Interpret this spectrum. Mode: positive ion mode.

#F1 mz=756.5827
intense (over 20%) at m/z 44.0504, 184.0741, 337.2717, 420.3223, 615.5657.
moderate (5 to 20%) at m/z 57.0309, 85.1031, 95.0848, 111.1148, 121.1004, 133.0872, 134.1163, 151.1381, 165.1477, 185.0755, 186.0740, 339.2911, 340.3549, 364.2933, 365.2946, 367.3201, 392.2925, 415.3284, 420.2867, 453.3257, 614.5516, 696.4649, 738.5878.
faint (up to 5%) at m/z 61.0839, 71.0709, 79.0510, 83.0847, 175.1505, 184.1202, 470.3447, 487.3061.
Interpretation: Precursor loses C2H8NO4P to 615.5657. By mass alone: 121.1004 C9H13+, 95.0848 C7H11+, 44.0504 C2H6N+. Formula: undetermined. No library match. It comes off at 393 s.

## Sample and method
Sample origin: Homo sapiens
MS platform: 6545 Q-TOF LC/MS
Gradient duration: 120 min
Dose: 10 uL injection
Dataset: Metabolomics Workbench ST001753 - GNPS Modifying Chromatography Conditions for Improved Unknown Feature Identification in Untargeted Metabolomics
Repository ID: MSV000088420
